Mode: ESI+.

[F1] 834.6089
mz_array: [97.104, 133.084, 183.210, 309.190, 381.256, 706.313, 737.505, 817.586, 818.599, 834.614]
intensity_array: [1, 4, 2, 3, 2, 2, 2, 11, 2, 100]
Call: Likely formula C41H84O15 ([M+NH4]+, ion C41H88NO15+). Class: Organooxygen compounds. A better scan would help confirm this. RT 6.7 min.
Peak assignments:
  133.084 = C6H13O3+
  183.210 = C13H27+
  309.190 = C14H29O7+
  381.256 = C29H33+
  817.586 = C41H85O15+ (NH3 lost)
  834.614 = C41H88NO15+ precursor
Ranked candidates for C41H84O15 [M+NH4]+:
  13% CCCCCCCCCCCCCOCCOCCOCCOCCOCCOCCOCCOCCOCCOCCOCCOCCOCCOCCO
  4% CC(C)CCCCCCCCCCOCCOCCOCCOCCOCCOCCOCCOCCOCCOCCOCCOCCOCCOCCO
  83% something else

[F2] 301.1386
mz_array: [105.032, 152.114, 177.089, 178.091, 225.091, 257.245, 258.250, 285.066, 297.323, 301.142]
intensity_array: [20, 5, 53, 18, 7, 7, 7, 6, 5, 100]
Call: Tentative composition C16H22NaO4+. A better scan would help confirm this. RT 6.3 min.
Ranked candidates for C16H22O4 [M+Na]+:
  30% Dibutyl phthalate, CCCCOC(=O)c1ccccc1C(=O)OCCCC
  70% something else

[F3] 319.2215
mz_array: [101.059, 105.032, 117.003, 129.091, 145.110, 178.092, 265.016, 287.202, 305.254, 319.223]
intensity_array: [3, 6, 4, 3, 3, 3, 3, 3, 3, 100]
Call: Tentative composition C18H32NaO3+. Another ion of the same compound would help confirm this. RT 6.5 min.

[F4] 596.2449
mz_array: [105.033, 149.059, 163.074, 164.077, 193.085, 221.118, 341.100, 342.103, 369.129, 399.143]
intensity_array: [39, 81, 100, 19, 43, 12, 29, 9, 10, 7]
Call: Likely formula C32H34O10 ([M+NH4]+, ion C32H38NO10+). RT 6.5 min.
Peak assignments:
  105.033 = C7H5O+
  149.059 = C9H9O2+
  163.074 = C10H11O2+
  193.085 = C11H13O3+
  221.118 = C13H17O3+
  341.100 = C19H17O6+
  369.129 = C21H21O6+
  399.143 = C22H23O7+

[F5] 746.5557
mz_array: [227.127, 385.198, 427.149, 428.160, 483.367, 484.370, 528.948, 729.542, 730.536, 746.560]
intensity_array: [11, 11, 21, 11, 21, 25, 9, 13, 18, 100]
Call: Tentative composition C37H80NO13+. A better scan would help confirm this. RT 6.5 min.

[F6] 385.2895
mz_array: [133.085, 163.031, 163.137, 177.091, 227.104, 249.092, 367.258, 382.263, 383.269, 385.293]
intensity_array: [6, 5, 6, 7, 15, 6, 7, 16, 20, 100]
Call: Tentative composition C20H42NaO5+. Another ion of the same compound would help confirm this. RT 6.7 min.

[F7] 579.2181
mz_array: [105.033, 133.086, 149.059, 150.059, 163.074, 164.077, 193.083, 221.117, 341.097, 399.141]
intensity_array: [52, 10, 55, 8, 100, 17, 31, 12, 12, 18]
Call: Likely formula C32H34O10 ([M+H]+, ion C32H35O10+). Class: Benzene and substituted derivatives. RT 6.5 min.
Peak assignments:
  105.033 = C7H5O+
  133.086 = C6H13O3+
  149.059 = C9H9O2+
  163.074 = C10H11O2+
  193.083 = C11H13O3+
  221.117 = C13H17O3+
  341.097 = C19H17O6+
  399.141 = C22H23O7+

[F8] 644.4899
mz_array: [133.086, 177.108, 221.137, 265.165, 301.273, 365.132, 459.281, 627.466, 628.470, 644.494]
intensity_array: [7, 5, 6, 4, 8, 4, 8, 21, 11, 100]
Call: Tentative composition C32H70NO11+. RT 6.6 min.
Peak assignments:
  133.086 = C6H13O3+
  221.137 = C10H21O5+
  265.165 = C12H25O6+
  301.273 = C18H37O3+
  459.281 = C20H43O11+
  627.466 = C32H67O11+ (NH3 lost)
  644.494 = C32H70NO11+ precursor
Ranked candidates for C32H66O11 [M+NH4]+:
  43% CCCCCCCCCCCCOCCOCCOCCOCCOCCOCCOCCOCCOCCOCCO
  57% something else

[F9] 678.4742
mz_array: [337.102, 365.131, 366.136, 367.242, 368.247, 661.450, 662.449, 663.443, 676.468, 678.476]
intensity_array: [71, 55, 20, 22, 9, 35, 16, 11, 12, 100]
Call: Tentative composition C35H68NO11+. A better scan would help confirm this. RT 6.4 min.

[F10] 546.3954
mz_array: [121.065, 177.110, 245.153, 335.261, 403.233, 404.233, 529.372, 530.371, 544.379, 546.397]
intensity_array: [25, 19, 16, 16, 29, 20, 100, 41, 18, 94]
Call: Tentative composition C29H56NO8+. A better scan would help confirm this. RT 6.5 min.
Peak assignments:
  121.065 = C8H9O+
  245.153 = C16H21O2+
  403.233 = C20H35O8+
  529.372 = C29H53O8+ (NH3 lost)
  530.371 = C28H52NO8+ (CH4 lost)
  546.397 = C29H56NO8+ precursor

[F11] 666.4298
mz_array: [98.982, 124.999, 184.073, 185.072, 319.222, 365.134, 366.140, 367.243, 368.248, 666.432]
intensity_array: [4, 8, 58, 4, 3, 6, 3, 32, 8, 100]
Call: Tentative composition C33H65NO10P+. A better scan would help confirm this. RT 6.4 min.
Peak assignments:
  124.999 = C2H6O4P+
  319.222 = C20H31O3+
  367.243 = C21H35O5+
  666.432 = C33H65NO10P+ precursor

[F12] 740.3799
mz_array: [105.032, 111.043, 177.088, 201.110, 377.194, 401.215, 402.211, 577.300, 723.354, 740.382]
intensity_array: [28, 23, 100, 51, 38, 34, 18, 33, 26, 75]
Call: Likely formula C37H54O14 ([M+NH4]+, ion C37H58NO14+). RT 6.4 min.
Peak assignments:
  105.032 = C7H5O+
  111.043 = C6H7O2+
  177.088 = C11H13O2+
  201.110 = C10H17O4+
  377.194 = C21H29O6+
  401.215 = C20H33O8+
  402.211 = C19H32NO8+
  577.300 = C31H45O10+
  723.354 = C37H55O14+ (NH3 lost)
  740.382 = C37H58NO14+ precursor

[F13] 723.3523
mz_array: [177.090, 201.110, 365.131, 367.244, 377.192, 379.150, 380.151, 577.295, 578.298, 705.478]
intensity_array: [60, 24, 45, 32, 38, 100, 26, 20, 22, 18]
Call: Tentative composition C37H55O14+. Another ion of the same compound would help confirm this. RT 6.4 min.
Peak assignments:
  177.090 = C11H13O2+
  201.110 = C10H17O4+
  577.295 = C31H45O10+

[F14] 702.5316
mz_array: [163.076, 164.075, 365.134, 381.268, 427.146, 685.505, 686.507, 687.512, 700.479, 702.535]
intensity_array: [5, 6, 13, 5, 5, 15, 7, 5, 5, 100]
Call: Tentative composition C35H76NO12+. A better scan would help confirm this. RT 6.5 min.

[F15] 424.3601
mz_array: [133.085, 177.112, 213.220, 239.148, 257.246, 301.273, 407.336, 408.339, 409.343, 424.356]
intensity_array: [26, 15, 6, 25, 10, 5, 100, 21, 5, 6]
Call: [M+NH4]+ of C22H46O6; probably Laureth-5, CCCCCCCCCCCCOCCOCCOCCOCCOCCO or a near isomer. Class: Organooxygen compounds. RT 6.7 min.
Peak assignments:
  213.220 = C14H29O+
  239.148 = C10H23O6+
  407.336 = C22H47O6+ (NH3 lost)
Ranked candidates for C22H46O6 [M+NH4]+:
  79% Laureth-5, CCCCCCCCCCCCOCCOCCOCCOCCOCCO
  3% CCCCCCCCC(C)CCOCCOCCOCCOCCOCCO
  18% something else

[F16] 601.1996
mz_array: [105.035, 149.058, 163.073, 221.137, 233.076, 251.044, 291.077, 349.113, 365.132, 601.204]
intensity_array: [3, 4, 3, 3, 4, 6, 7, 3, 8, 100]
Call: Likely formula C32H34O10 ([M+Na]+, ion C32H34NaO10+). Another ion of the same compound would help confirm this. RT 6.5 min.
Peak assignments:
  105.035 = C7H5O+
  221.137 = C10H21O5+
  233.076 = C11H14NaO4+
  349.113 = C14H21O10+
  601.204 = C32H34NaO10+ precursor

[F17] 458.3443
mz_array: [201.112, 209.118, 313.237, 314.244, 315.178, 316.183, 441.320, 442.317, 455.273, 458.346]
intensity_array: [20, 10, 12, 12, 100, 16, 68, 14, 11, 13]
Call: Likely formula C25H44O6 ([M+NH4]+, ion C25H48NO6+). A better scan would help confirm this. RT 6.5 min.
Peak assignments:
  201.112 = C10H17O4+
  209.118 = C12H17O3+
  313.237 = C18H33O4+
  315.178 = C16H27O6+
  441.320 = C25H45O6+ (NH3 lost)
  442.317 = C24H44NO6+ (CH4 lost)
  458.346 = C25H48NO6+ precursor
Ranked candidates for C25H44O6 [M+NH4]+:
  34% CCCCCCC(C)(C)c1ccc(OCCOCCOCCOCCOCCO)cc1
  4% CCCCCCCCCc1ccc(OCCOCCOCCOCCOCCO)cc1
  3% CCCCCC(C)(CC)c1ccc(OCCOCCOCCOCCOCCO)cc1
  59% something else

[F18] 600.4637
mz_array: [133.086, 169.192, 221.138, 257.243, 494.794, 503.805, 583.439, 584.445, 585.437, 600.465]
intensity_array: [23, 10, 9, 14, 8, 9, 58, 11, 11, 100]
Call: Tentatively Polidocanol, CCCCCCCCCCCCOCCOCCOCCOCCOCCOCCOCCOCCOCCO or a related isomer (C30H62O10, [M+NH4]+). RT 6.6 min.

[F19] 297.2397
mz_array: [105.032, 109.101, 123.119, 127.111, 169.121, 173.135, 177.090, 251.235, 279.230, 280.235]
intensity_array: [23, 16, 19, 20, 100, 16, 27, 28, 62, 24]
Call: Likely formula C18H32O3 ([M+H]+, ion C18H33O3+). RT 6.3 min.
Peak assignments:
  105.032 = C7H5O+
  109.101 = C8H13+
  127.111 = C8H15O+
  169.121 = C10H17O2+
  251.235 = C17H31O+ (CH2O2 lost)
  279.230 = C18H31O2+ (H2O lost)

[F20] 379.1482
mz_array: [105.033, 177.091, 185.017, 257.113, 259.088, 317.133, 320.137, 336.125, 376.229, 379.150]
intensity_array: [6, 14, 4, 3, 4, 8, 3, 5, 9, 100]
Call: Tentative composition C21H24NaO5+. Another ion of the same compound would help confirm this. RT 6.4 min.

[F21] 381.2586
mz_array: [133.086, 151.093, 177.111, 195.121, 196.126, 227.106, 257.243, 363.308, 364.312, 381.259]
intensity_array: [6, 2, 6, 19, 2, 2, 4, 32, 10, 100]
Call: Tentative composition C20H38NaO5+. Another ion of the same compound would help confirm this. RT 6.7 min.

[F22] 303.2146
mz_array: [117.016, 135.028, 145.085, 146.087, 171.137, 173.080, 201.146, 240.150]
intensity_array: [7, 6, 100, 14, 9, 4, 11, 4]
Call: Likely formula C16H30O5 ([M+H]+, ion C16H31O5+). A better scan would help confirm this. RT 6.7 min.
Peak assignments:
  117.016 = C4H5O4+
  135.028 = C4H7O5+
  145.085 = C7H13O3+
  171.137 = C10H19O2+
  173.080 = C8H13O4+
  201.146 = C11H21O3+
Ranked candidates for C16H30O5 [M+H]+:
  45% dibutyl 2-butoxybutanedioate, CCCCOC(=O)CC(OCCCC)C(=O)OCCCC
  13% bis(2-methylpropyl) 2-(2-methylpropoxy)butanedioate, CC(C)COC(=O)CC(OCC(C)C)C(=O)OCC(C)C
  42% something else

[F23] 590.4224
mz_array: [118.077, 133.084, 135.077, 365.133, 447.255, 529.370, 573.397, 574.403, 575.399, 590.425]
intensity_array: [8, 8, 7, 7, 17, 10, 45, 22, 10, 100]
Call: Likely formula C31H56O9 ([M+NH4]+, ion C31H60NO9+). A better scan would help confirm this. RT 6.4 min.
Peak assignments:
  447.255 = C22H39O9+
  529.370 = C29H53O8+ (C2H7NO lost)
  573.397 = C31H57O9+ (NH3 lost)
  590.425 = C31H60NO9+ precursor
Ranked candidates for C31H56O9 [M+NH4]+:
  42% CCCCCCCCCc1ccc(OCCOCCOCCOCCOCCOCCOCCOCCO)cc1
  3% CCCCCCC(C)(C)c1ccc(OCCOCCOCCOCCOCCOCCOCCOCCO)cc1
  55% something else

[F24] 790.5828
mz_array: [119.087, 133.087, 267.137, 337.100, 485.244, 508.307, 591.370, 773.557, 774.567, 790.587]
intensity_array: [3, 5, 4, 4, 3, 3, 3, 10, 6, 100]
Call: Tentative composition C39H84NO14+. A better scan would help confirm this. RT 6.6 min.

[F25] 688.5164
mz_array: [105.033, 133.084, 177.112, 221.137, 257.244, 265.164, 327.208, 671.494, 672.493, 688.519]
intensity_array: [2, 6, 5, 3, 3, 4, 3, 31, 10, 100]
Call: Tentative composition C34H74NO12+. A better scan would help confirm this. RT 6.6 min.
Peak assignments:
  105.033 = C7H5O+
  133.084 = C6H13O3+
  177.112 = C8H17O4+
  221.137 = C10H21O5+
  257.244 = C16H33O2+
  265.164 = C12H25O6+
  327.208 = C25H27+
  671.494 = C34H71O12+ (NH3 lost)
  672.493 = C33H70NO12+ (CH4 lost)
  688.519 = C34H74NO12+ precursor

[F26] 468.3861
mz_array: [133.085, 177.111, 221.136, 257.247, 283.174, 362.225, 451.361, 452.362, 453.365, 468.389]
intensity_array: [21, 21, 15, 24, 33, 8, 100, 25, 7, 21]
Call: Tentatively Hexaethylene glycol monododecyl ether, CCCCCCCCCCCCOCCOCCOCCOCCOCCOCCO or a related isomer (C24H50O7, [M+NH4]+). Class: Organooxygen compounds. RT 6.7 min.
Peak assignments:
  257.247 = C16H33O2+
  283.174 = C12H27O7+
  451.361 = C24H51O7+ (NH3 lost)
  468.389 = C24H54NO7+ precursor
Ranked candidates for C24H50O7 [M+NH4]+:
  37% Hexaethylene glycol monododecyl ether, CCCCCCCCCCCCOCCOCCOCCOCCOCCOCCO
  63% something else

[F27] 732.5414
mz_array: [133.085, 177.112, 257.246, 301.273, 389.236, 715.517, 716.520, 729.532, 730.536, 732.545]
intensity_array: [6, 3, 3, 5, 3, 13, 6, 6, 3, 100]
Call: Tentative composition C36H78NO13+. RT 6.6 min.
Peak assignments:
  133.085 = C6H13O3+
  177.112 = C8H17O4+
  257.246 = C16H33O2+
  301.273 = C18H37O3+
  715.517 = C36H75O13+ (NH3 lost)
  732.545 = C36H78NO13+ precursor

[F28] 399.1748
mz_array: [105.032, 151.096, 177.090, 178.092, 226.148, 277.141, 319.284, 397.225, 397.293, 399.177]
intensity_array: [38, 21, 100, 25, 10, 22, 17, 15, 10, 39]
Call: Likely formula C21H28O6 ([M+Na]+, ion C21H28NaO6+). Another ion of the same compound would help confirm this. RT 6.3 min.
Peak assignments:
  151.096 = C6H15O4+
  399.177 = C21H28NaO6+ precursor

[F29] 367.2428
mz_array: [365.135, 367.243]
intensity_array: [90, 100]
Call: Ion formula C19H36NaO5+; adduct and structure open. Another ion of the same compound would help confirm this. RT 6.2 min.

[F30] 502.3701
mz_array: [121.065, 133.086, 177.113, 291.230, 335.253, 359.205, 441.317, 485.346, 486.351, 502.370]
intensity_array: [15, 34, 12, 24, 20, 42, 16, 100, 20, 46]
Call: Likely formula C27H48O7 ([M+NH4]+, ion C27H52NO7+). A better scan would help confirm this. RT 6.5 min.
Peak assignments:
  121.065 = C8H9O+
  359.205 = C18H31O7+
  441.317 = C25H45O6+ (C2H7NO lost)
  485.346 = C27H49O7+ (NH3 lost)
  502.370 = C27H52NO7+ precursor
Ranked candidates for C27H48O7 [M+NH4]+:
  13% CCCCCCC(C)(C)c1ccc(OCCOCCOCCOCCOCCOCCO)cc1
  3% CCCCCCCCCc1ccc(OCCOCCOCCOCCOCCOCCO)cc1
  84% something else

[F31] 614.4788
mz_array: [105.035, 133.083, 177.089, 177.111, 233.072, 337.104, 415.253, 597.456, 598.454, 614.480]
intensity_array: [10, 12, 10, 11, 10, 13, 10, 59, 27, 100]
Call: Ion formula C31H68NO10+; adduct and structure open. Class: Organooxygen compounds. A better scan would help confirm this. RT 6.6 min.
Peak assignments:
  177.089 = C11H13O2+
  177.111 = C8H17O4+
  415.253 = C18H39O10+
  597.456 = C31H65O10+ (NH3 lost)
  598.454 = C30H64NO10+ (CH4 lost)
  614.480 = C31H68NO10+ precursor

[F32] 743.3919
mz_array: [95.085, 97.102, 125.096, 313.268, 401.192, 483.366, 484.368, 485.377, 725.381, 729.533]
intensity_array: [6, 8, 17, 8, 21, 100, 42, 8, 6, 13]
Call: A weak lead: PI 25:1;O2, C34H63O15P, [M+H]+. RT 6.5 min.
Peak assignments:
  95.085 = C7H11+
  97.102 = C7H13+
  125.096 = C8H13O+
  483.366 = C28H51O6+
  725.381 = C34H62O14P+ (H2O lost)

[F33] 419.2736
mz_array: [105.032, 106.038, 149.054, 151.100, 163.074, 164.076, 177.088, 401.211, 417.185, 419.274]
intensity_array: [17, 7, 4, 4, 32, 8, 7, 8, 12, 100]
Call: Tentative composition C23H40NaO5+. Another ion of the same compound would help confirm this. RT 6.5 min.

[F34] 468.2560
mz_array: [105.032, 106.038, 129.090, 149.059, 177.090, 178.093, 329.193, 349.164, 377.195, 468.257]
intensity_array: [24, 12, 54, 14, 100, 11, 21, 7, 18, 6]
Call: Likely formula C24H34O8 ([M+NH4]+, ion C24H38NO8+). RT 6.3 min.
Peak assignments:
  105.032 = C7H5O+
  129.090 = C7H13O2+
  149.059 = C9H9O2+
  177.090 = C11H13O2+
  329.193 = C17H29O6+
  349.164 = C19H25O6+
  377.195 = C21H29O6+ (C3H9NO2 lost)
  468.257 = C24H38NO8+ precursor

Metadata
Sample origin: Homo sapiens
Acquired on: maXis
Material: skin swab
Project: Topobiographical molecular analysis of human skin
